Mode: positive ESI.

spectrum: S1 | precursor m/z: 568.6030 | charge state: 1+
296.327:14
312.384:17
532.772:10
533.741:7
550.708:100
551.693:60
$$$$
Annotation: Likely inorganic or metal-containing ion. Retention time: 57.3 min.

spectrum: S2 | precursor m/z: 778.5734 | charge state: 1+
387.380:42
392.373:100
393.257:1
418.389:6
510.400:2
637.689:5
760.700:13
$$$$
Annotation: Composition C45H81NO7P+; not identified further. This scan alone may not settle the call. Some main peaks are unassigned, so the spectrum may be mixed. Retention time: 58.6 min.

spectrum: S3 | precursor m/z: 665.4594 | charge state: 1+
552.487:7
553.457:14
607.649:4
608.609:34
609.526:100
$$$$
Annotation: Composition C42H64O4P+; not identified further. What was isolated is the M+2 isotope of that ion. Retention time: 58.7 min.

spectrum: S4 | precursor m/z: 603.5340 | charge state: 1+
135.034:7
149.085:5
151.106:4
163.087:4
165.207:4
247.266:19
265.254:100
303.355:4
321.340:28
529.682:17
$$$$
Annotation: Composition C39H71O4+; not identified further. This scan alone may not settle the call. Retention time: 56.5 min.

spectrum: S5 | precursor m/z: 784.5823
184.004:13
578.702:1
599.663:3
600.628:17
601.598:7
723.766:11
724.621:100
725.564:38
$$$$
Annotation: Best ion formula, uncertain: C44H83NO8P+. This scan alone may not settle the call. Some main peaks are unassigned, so the spectrum may be mixed. Retention time: 56.1 min.

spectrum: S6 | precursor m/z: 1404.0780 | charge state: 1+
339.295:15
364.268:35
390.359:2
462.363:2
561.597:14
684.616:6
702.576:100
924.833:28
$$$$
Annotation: Composition C78H153N2O14P2+; not identified further. This ion alone may not settle the call. Some main peaks are unassigned, so the spectrum may be mixed. Retention time: 57.8 min.

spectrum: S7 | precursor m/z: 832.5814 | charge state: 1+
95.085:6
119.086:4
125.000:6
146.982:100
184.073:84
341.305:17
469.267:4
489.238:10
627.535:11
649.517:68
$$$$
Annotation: Ion C46H84NNaO8P+, likely [M+Na]+ of C46H84NO8P; structure open. Retention time: 56.6 min.
Peak assignments: 489.238 C25H39NaO6P+; 341.305 C21H41O3+; 146.982 C2H5NaO4P+; 95.085 C7H11+

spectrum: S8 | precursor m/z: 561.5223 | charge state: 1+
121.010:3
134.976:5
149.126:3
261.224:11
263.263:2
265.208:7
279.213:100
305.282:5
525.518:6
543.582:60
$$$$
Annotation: Best ion formula, uncertain: C37H69O3+. This scan alone may not settle the call. Retention time: 57.8 min.

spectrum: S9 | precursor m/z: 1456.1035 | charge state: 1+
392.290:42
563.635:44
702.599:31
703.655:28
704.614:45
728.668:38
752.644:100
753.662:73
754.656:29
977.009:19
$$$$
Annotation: Best ion formula, uncertain: C82H157N2O14P2+. This ion alone may not settle the call. Some main peaks are unassigned, so the spectrum may be mixed. Retention time: 58.3 min.

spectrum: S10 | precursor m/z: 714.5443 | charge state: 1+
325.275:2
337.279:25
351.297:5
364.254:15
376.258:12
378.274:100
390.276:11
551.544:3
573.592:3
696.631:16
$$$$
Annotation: Best ion formula, uncertain: C40H77NO7P+. Retention time: 57.3 min.

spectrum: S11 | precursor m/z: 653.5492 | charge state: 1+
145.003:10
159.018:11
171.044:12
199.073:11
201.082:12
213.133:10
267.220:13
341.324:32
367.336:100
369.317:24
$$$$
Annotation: Composition C43H73O4+; not identified further. This scan alone may not settle the call. Retention time: 57.1 min.

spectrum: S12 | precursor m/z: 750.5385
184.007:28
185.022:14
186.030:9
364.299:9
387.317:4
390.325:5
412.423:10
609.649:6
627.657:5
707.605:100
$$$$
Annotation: Composition C41H78NNaO7P+; not identified further. This scan alone may not settle the call. Some main peaks are unassigned, so the spectrum may be mixed. Retention time: 58.2 min.

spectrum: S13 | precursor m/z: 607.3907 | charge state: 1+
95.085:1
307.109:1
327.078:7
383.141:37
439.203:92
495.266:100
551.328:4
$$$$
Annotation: Ion C38H56O4P+, likely [M+H]+ of C38H55O4P; structure open. Retention time: 58.8 min.
Peak assignments: 551.328 C34H48O4P+ (C4H8 lost); 495.266 C30H40O4P+; 439.203 C26H32O4P+; 383.141 C22H24O4P+; 327.078 C18H16O4P+
Candidates for C38H55O4P [M+H]+, with the chance of each: CC(C)(C)c1ccc(OP(=O)(Oc2ccc(C(C)(C)C)cc2C(C)(C)C)Oc2ccc(C(C)(C)C)cc2C(C)(C)C)cc1 (in silico): 0.16; (2-tert-butylphenyl) bis(2,4-ditert-butylphenyl) phosphate, CC(C)(C)c1ccc(OP(=O)(Oc2ccccc2C(C)(C)C)Oc2ccc(C(C)(C)C)cc2C(C)(C)C)c(C(C)(C)C)c1: 0.04; something else: 0.80

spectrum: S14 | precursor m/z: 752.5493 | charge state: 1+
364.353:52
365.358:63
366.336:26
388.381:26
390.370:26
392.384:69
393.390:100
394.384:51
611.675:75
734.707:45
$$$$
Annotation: Composition C43H77NO7P+; not identified further. What was isolated is the M+2 isotope of that ion. Retention time: 56.7 min.

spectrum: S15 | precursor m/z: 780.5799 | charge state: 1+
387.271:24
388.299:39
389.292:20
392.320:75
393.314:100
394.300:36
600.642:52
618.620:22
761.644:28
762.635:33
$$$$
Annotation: Best ion formula, uncertain: C45H81NO7P+. What was isolated is the M+2 isotope of that ion. Retention time: 58.4 min.

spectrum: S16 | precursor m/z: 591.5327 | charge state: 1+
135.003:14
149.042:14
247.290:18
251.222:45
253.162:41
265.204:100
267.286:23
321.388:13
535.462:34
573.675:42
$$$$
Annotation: Composition C38H71O4+; not identified further. This scan alone may not settle the call. Some main peaks are unassigned, so the spectrum may be mixed. Retention time: 57.7 min.

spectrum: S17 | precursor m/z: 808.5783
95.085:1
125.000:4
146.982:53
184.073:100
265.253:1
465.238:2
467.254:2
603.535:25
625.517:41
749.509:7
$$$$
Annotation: Best ion formula, uncertain: C44H84NNaO8P+. Class: Glycerophospholipids. This scan alone may not settle the call. Retention time: 57.2 min.
Peak assignments: 749.509 C41H75NaO8P+ (C3H9N lost); 146.982 C2H5NaO4P+

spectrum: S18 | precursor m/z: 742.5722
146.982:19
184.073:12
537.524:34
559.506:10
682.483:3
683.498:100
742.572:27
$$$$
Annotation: Best ion formula, uncertain: C40H82NNaO7P+. Retention time: 57.6 min.
Peak assignments: 742.572 C40H82NNaO7P+ precursor; 683.498 C37H73NaO7P+ (C3H9N lost); 537.524 C35H69O3+; 146.982 C2H5NaO4P+

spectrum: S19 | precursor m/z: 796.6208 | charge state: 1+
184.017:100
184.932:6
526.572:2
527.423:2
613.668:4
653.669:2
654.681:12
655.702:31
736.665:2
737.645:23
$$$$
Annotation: Tentatively the lipid PC 38:2 (C46H88NO8P, [M+H-H2O]+). Retention time: 57.9 min.
Peak assignments: 184.017 C7H7NO3P+

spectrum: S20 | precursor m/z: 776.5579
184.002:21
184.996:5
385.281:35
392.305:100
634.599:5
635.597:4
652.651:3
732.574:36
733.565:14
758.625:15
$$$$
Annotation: Best ion formula, uncertain: C45H79NO7P+. Retention time: 58.2 min.

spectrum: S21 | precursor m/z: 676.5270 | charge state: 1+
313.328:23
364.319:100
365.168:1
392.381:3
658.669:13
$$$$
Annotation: Best ion formula, uncertain: C37H75NO7P+. Retention time: 57.5 min.

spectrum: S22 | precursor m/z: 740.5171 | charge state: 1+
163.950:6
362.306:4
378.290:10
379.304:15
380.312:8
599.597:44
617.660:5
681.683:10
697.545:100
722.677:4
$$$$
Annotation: Composition C39H76NNaO8P+; not identified further. This scan alone may not settle the call. Retention time: 56.3 min.

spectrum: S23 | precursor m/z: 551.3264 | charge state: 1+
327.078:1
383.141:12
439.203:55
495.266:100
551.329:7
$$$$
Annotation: Ion C34H48O4P+, likely [M+H]+ of C34H47O4P; structure open. Retention time: 58.8 min.
Peak assignments: 551.329 C34H48O4P+ precursor; 495.266 C30H40O4P+ (C4H8 lost); 439.203 C26H32O4P+; 383.141 C22H24O4P+
Candidates for C34H47O4P [M+H]+, with the chance of each: bis(2,4-ditert-butylphenyl) phenyl phosphate, CC(C)(C)c1ccc(OP(=O)(Oc2ccccc2)Oc2ccc(C(C)(C)C)cc2C(C)(C)C)c(C(C)(C)C)c1: 0.28; CC(C)(C)c1ccc(OP(=O)(Oc2ccc(C(C)(C)C)cc2)Oc2ccc(C(C)(C)C)cc2C(C)(C)C)cc1 (in silico): 0.03; something else: 0.69

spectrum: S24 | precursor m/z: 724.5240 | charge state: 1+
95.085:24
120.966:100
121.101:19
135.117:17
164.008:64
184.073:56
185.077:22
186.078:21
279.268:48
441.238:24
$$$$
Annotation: Composition C39H76NNaO7P+; not identified further. Retention time: 57.9 min.
Peak assignments: 441.238 C21H39NaO6P+; 279.268 C19H35O+; 164.008 C2H8NNaO4P+; 135.117 C10H15+; 121.101 C9H13+; 95.085 C7H11+

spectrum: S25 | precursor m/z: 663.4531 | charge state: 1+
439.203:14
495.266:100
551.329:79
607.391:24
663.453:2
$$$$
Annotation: Likely Tris(2,4-di-tert-butylphenyl)phosphate, CC(C)(C)c1ccc(OP(=O)(Oc2ccc(C(C)(C)C)cc2C(C)(C)C)Oc2ccc(C(C)(C)C)cc2C(C)(C)C)c(C(C)(C)C)c1 or a close isomer (C42H63O4P, [M+H]+). Retention time: 58.7 min.
Peak assignments: 663.453 C42H64O4P+ precursor; 607.391 C38H56O4P+ (C4H8 lost); 551.329 C34H48O4P+; 495.266 C30H40O4P+; 439.203 C26H32O4P+
Candidates for C42H63O4P [M+H]+, with the chance of each: Tris(2,4-di-tert-butylphenyl)phosphate, CC(C)(C)c1ccc(OP(=O)(Oc2ccc(C(C)(C)C)cc2C(C)(C)C)Oc2ccc(C(C)(C)C)cc2C(C)(C)C)c(C(C)(C)C)c1: 0.40; tris(3,5-ditert-butylphenyl) phosphate, CC(C)(C)c1cc(OP(=O)(Oc2cc(C(C)(C)C)cc(C(C)(C)C)c2)Oc2cc(C(C)(C)C)cc(C(C)(C)C)c2)cc(C(C)(C)C)c1: 0.04; something else: 0.56

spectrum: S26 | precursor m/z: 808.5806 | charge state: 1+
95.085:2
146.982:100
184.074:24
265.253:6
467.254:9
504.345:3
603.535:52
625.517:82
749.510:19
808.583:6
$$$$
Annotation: Tentatively the lipid PC 36:2 (C44H84NO8P, [M+Na]+). This scan alone may not settle the call. Retention time: 56.1 min.
Peak assignments: 808.583 C44H84NNaO8P+ precursor; 749.510 C41H75NaO8P+ (C3H9N lost); 603.535 C39H71O4+; 467.254 C23H41NaO6P+; 265.253 C18H33O+; 146.982 C2H5NaO4P+

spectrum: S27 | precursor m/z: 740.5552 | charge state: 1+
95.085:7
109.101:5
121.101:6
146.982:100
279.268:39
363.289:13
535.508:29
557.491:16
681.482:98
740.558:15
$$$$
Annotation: Ion C40H80NNaO7P+, likely [M+Na]+ of C40H80NO7P; structure open. Class: Glycerophospholipids. Retention time: 57.4 min.
Peak assignments: 740.558 C40H80NNaO7P+ precursor; 681.482 C37H71NaO7P+ (C3H9N lost); 363.289 C23H39O3+; 279.268 C19H35O+; 146.982 C2H5NaO4P+; 121.101 C9H13+; 109.101 C8H13+; 95.085 C7H11+

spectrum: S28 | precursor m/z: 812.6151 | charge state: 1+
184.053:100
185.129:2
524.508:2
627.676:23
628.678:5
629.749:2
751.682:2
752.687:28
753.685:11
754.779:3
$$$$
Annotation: Tentatively the lipid PC 38:3 (C46H86NO8P, [M+H]+). Retention time: 58.4 min.

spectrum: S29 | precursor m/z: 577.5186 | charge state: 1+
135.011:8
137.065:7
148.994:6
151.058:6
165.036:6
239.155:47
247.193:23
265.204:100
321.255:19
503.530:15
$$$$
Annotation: Composition C37H69O4+; not identified further. This scan alone may not settle the call. Some main peaks are unassigned, so the spectrum may be mixed. Retention time: 56.1 min.

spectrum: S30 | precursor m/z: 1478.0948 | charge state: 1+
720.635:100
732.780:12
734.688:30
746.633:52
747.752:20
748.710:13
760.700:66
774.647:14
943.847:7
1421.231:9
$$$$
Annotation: Best ion formula, uncertain: C82H156N2NaO14P2+. This ion alone may not settle the call. Some main peaks are unassigned, so the spectrum may be mixed. Retention time: 57.9 min.

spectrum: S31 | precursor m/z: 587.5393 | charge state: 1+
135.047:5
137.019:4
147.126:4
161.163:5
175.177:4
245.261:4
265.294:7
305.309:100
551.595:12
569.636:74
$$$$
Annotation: Best ion formula, uncertain: C39H71O3+. This scan alone may not settle the call. Some main peaks are unassigned, so the spectrum may be mixed. Retention time: 58.2 min.

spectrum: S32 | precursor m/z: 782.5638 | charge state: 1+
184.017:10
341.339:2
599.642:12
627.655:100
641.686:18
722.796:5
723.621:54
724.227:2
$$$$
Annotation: Composition C42H82NNaO8P+; not identified further. This scan alone may not settle the call. Some main peaks are unassigned, so the spectrum may be mixed. Retention time: 57.4 min.

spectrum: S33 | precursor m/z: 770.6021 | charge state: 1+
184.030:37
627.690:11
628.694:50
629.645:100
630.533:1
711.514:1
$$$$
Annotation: Best ion formula, uncertain: C44H85NO7P+. Retention time: 56.7 min.

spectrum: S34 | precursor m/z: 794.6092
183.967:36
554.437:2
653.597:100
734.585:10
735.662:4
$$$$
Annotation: Tentatively the lipid PC O-38:5 (C46H84NO7P, [M+H]+). This scan alone may not settle the call. Retention time: 57.6 min.
Peak assignments: 734.585 C44H81NO5P+ (C2H4O2 lost); 653.597 C41H82O3P+

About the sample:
Organism: Homo sapiens
Mass spectrometer: LTQ Orbitrap Velos
Time: 0 hours
Treatment: MERS-CoV delta4b mutant infection
Material: Calu-3 2B4 cells
Method: lipidomics, positive mode
Project: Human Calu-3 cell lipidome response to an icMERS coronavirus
